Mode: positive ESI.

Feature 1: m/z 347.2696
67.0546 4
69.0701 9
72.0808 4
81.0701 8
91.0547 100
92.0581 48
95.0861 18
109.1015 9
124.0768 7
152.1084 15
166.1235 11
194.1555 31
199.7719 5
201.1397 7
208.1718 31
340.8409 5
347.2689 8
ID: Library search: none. Formula: undetermined. By mass alone: 109.1015 C8H13+, 95.0861 C7H11+, 91.0547 C7H7+, 81.0701 C6H9+, 69.0701 C5H9+. Often a marker: 91.0547 (benzyl or tropylium); isomers are possible. Retention 9.2 min.

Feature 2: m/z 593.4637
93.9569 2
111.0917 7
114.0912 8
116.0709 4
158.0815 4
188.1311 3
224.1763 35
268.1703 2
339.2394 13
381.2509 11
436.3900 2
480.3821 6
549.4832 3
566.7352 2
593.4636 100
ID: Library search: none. Formula: undetermined. By mass alone: 158.0815 C7H12NO3+, 116.0709 C5H10NO2+, 111.0917 C6H11N2+. Retention 9.2 min.

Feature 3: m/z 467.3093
89.0597 1
106.0626 1
137.0688 3
150.0524 17 C6H9NNaO2+
151.0842 1
195.0740 100 C7H12N2NaO3+
213.0846 1
237.0848 6 C9H14N2NaO4+
255.0967 1
295.2254 1
392.2778 1
409.2984 2
449.2992 18 C23H42N2NaO5+ (loss of H2O)
467.3089 45 precursor
ID: C23H44N2NaO6+; most likely C23H44N2O6 as [M+Na]+. No structure assigned. Estimated probability 0.73. Retention 9.2 min.

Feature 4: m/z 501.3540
70.0651 31 C4H8N+
83.0855 12 C6H11+
89.0596 12
96.0443 20 C5H6NO+
97.1010 10 C7H13+
114.0548 13 C5H8NO2+
115.0866 16 C5H11N2O+
116.0705 21 C5H10NO2+
148.0758 16 C9H10NO+
150.0913 27 C9H12NO+
165.1022 22 C9H13N2O+
193.0971 13 C10H13N2O2+
194.0811 11 C10H12NO3+
211.1077 26 C10H15N2O3+
229.1552 13 C11H21N2O3+
237.2218 17 C16H29O+
333.2902 9 C21H37N2O+
351.3001 17 C21H39N2O2+
352.2844 14 C21H38NO3+
401.3162 14 C25H41N2O2+
447.3218 100 C26H43N2O4+ (loss of 3 H2O)
501.3612 10
ID: Best ion formula, uncertain: C26H49N2O7+. Estimated probability 0.71. Retention 9.2 min.

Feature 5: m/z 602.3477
76.0215 36 C2H6NS+
81.0700 9 C6H9+
83.0855 5 C6H11+
89.0596 16
95.0853 8 C7H11+
105.0699 6 C8H9+
109.1013 6 C8H13+
116.0165 7 C4H6NOS+
121.1019 5 C9H13+
130.0498 5 C5H8NO3+
133.0858 9
133.1009 6 C10H13+
144.0115 14 C5H6NO2S+
147.1165 5 C11H15+
162.0220 59 C5H8NO3S+
175.1493 5
179.0485 100
233.0596 26
245.0605 5 C17H9O2+
245.2267 20 C18H29+
263.2377 20 C18H31O+
308.0914 69
ID: Best ion formula, uncertain: C29H52N3O8S+. Likely class: Carboxylic acids and derivatives. Estimated probability 0.59. Retention 9.2 min.

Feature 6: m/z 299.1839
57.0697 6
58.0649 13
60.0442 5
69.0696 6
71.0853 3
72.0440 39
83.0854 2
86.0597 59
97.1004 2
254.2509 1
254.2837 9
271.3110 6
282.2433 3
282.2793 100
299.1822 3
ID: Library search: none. Formula: undetermined. By mass alone: 86.0597 C4H8NO+, 72.0440 C3H6NO+, 69.0696 C5H9+, 58.0649 C3H8N+, 57.0697 C4H9+. Retention 9.3 min.

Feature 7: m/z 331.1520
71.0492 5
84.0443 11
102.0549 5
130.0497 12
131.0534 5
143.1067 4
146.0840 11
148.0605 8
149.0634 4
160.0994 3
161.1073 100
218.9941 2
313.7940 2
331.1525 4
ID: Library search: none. Formula: undetermined. By mass alone: 161.1073 C10H13N2+, 130.0497 C5H8NO3+, 84.0443 C4H6NO+, 71.0492 C4H7O+. Retention 9.3 min.

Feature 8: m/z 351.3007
67.0542 15 C5H7+
69.0698 34 C5H9+
70.0651 67 C4H8N+
71.0855 9 C5H11+
81.0699 18 C6H9+
83.0855 37 C6H11+
84.0808 14 C5H10N+
89.0597 14
93.0699 9 C7H9+
95.0856 16 C7H11+
97.1012 25 C7H13+
98.0601 23 C5H8NO+
115.0867 86 C5H11N2O+
121.1013 17 C9H13+
124.1122 100 C8H14N+
135.1170 12 C10H15+
142.1229 13 C8H16NO+
236.2385 9
237.2223 10 C16H29O+
305.2972 12
333.2920 18
351.3018 12 precursor
ID: Best ion formula, uncertain: C21H39N2O2+. Estimated probability 0.77. Retention 9.3 min.

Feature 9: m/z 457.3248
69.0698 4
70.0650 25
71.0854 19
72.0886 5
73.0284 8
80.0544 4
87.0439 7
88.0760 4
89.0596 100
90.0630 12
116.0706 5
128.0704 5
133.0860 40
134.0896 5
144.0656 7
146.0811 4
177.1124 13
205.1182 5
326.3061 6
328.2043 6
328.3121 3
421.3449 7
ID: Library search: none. Formula: undetermined. By mass alone: 144.0656 C6H10NO3+, 133.0860 C6H13O3+, 89.0596 C4H9O2+, 87.0439 C4H7O2+, 73.0284 C3H5O2+, 71.0854 C5H11+, 70.0650 C4H8N+. Often a marker: 133.0860 (polyethylene glycol unit), 89.0596 (polyethylene glycol unit), 70.0650 (proline immonium); isomers are possible. Retention 9.3 min.

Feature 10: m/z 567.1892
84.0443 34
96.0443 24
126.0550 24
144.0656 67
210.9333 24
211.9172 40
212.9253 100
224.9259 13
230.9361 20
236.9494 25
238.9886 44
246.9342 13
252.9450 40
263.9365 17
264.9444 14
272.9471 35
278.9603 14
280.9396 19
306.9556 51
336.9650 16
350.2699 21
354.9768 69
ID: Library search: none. Formula: undetermined. By mass alone: 144.0656 C6H10NO3+, 126.0550 C6H8NO2+, 96.0443 C5H6NO+, 84.0443 C4H6NO+. Often a marker: 84.0443 (glutamate or glutamine fragment); isomers are possible. Retention 9.4 min.

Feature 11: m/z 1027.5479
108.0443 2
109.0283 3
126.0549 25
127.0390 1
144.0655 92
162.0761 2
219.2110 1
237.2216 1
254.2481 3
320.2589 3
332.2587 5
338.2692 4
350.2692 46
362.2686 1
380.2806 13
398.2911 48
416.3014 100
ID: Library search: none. Formula: undetermined. By mass alone: 144.0655 C6H10NO3+, 126.0549 C6H8NO2+. Retention 9.4 min.

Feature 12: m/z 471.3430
70.0649 17 C4H8N+
99.0914 5 C5H11N2+
113.9846 4
116.0704 35 C5H10NO2+
128.0704 35 C6H10NO2+
131.9952 9
155.0814 7 C7H11N2O2+
157.9747 6
159.9903 9
173.0921 100 C7H13N2O3+
175.9853 4
191.1027 14 C7H15N2O4+
199.0716 3
202.0009 3
203.9808 2
245.9910 6
264.0025 2
340.1795 2
378.3022 2
396.3138 2
453.3346 4 C25H45N2O5+ (loss of H2O)
471.3446 8 precursor
ID: Best ion formula, uncertain: C25H47N2O6+. Estimated probability 0.58. Retention 9.4 min.

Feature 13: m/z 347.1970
87.0802 4 C5H11O+
147.0914 3
159.0916 15 C10H11N2+
160.0995 28 C10H12N2+•
163.0864 6 C9H11N2O+
172.1123 11 C12H14N+
186.1155 7
191.0814 13 C10H11N2O2+
201.1387 100 C13H17N2+
217.1339 3
245.1287 48 C14H17N2O2+
245.1572 2
261.1232 20 C14H17N2O3+ (loss of C5H10O)
347.1965 5 precursor
ID: Best ion formula, uncertain: C19H27N2O4+. Estimated probability 0.61. Retention 9.4 min.

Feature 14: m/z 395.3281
67.0541 4 C5H7+
68.0494 3
69.0697 3
70.0650 37 C4H8N+
71.0683 7
74.0598 4 C3H8NO+
81.0697 5 C6H9+
84.0807 19 C5H10N+
85.0840 4
86.0599 11 C4H8NO+
86.0963 18 C5H12N+
87.0997 4
88.0756 7 C4H10NO+
95.0855 4 C7H11+
115.0866 10 C5H11N2O+
124.1121 100 C8H14N+
125.1155 45
141.1387 3
142.1227 18 C8H16NO+
143.1262 9
295.2840 10
378.3579 10
ID: Likely the lipid FA 18:2 amide of ornithine (C23H42N2O3, [M+H]+). Estimated probability 0.75. Retention 9.4 min.

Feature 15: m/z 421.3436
67.0541 5 C5H7+
70.0648 84 C4H8N+
71.0489 6 C4H7O+
71.0852 6 C5H11+
85.1010 5 C6H13+
88.0753 72 C4H10NO+
89.0596 6
95.0851 12 C7H11+
96.0440 22 C5H6NO+
110.0597 6 C6H8NO+
120.0804 16 C8H10N+
133.0856 5
138.0910 5 C8H12NO+
148.0746 5
165.1015 6 C9H13N2O+
166.0860 9 C9H12NO2+
308.2944 13 C20H38NO+
326.2613 5
326.3055 100 C20H40NO2+ (loss of C5H5NO)
341.2664 5
376.2585 9
421.3432 46 precursor
ID: Best ion formula, uncertain: C25H45N2O3+. Estimated probability 0.64. Retention 9.4 min.

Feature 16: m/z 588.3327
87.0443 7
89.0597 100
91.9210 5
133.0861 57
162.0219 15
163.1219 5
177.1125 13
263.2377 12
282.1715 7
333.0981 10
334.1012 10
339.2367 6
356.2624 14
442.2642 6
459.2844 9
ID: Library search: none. Formula: undetermined. By mass alone: 133.0861 C6H13O3+, 89.0597 C4H9O2+, 87.0443 C4H7O2+. Often a marker: 133.0861 (polyethylene glycol unit), 89.0597 (polyethylene glycol unit); isomers are possible. Retention 9.5 min.

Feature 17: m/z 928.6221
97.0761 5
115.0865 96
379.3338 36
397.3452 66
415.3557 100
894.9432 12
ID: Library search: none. Formula: undetermined. By mass alone: 115.0865 C5H11N2O+, 97.0761 C5H9N2+. Retention 9.5 min.

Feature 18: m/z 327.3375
67.0546 8 C5H7+
70.0653 2
71.0858 2
72.0811 22 C4H10N+
81.0703 3
89.0602 5
91.0548 3
93.0703 2
95.0860 3
109.1018 11 C8H13+
119.0863 11 C9H11+
133.0865 1
137.0971 100 C9H13O+
158.8703 1
191.0832 3
310.3135 8
327.3411 3
ID: [M+H]+ of C20H42N2O; a weak lead is palmitoylputrescine, CCCCCCCCCCCCCCCC(=O)NCCCCN or something close to it. Likely class: Fatty Acyls. A better scan would help confirm this. Estimated probability 0.69. Retention 9.5 min.
Structure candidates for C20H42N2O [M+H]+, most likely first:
palmitoylputrescine, CCCCCCCCCCCCCCCC(=O)NCCCCN: 69%
other: 31%

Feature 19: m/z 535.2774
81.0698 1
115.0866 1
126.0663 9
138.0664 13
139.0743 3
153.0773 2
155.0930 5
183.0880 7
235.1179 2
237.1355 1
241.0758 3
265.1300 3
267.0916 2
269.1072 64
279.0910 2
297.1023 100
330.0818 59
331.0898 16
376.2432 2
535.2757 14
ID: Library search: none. Formula: undetermined. By mass alone: 138.0664 C6H8N3O+, 126.0663 C5H8N3O+. Retention 9.6 min.

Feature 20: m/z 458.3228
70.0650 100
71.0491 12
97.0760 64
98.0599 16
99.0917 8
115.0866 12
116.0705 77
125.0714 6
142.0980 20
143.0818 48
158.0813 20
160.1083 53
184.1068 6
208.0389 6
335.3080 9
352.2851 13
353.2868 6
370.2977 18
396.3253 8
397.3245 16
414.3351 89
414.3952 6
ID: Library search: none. Formula: undetermined. By mass alone: 158.0813 C7H12NO3+, 143.0818 C6H11N2O2+, 125.0714 C6H9N2O+, 116.0705 C5H10NO2+, 115.0866 C5H11N2O+, 99.0917 C5H11N2+, 97.0760 C5H9N2+, 71.0491 C4H7O+, 70.0650 C4H8N+. Often a marker: 70.0650 (proline immonium); isomers are possible. Retention 9.6 min.

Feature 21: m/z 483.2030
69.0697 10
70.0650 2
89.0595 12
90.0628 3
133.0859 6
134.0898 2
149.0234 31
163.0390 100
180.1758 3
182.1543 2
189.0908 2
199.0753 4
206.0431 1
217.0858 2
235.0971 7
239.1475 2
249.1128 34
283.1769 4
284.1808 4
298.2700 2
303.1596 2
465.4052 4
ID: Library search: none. Formula: undetermined. By mass alone: 133.0859 C6H13O3+, 89.0595 C4H9O2+, 69.0697 C5H9+. Retention 9.6 min.

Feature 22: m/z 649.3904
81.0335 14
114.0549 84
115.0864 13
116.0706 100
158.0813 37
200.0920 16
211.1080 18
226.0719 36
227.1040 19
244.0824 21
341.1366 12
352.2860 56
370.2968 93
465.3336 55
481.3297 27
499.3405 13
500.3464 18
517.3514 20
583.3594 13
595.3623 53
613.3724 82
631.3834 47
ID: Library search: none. Formula: undetermined. By mass alone: 158.0813 C7H12NO3+, 116.0706 C5H10NO2+, 115.0864 C5H11N2O+, 114.0549 C5H8NO2+, 81.0335 C5H5O+. Retention 9.6 min.

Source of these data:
Organism or sample type: Burkholderia
Mass spectrometer: Orbitrap ID-X
Extract: butanol
Method: Orbitrap ID-X LC-MS/MS
Medium: M20
Project: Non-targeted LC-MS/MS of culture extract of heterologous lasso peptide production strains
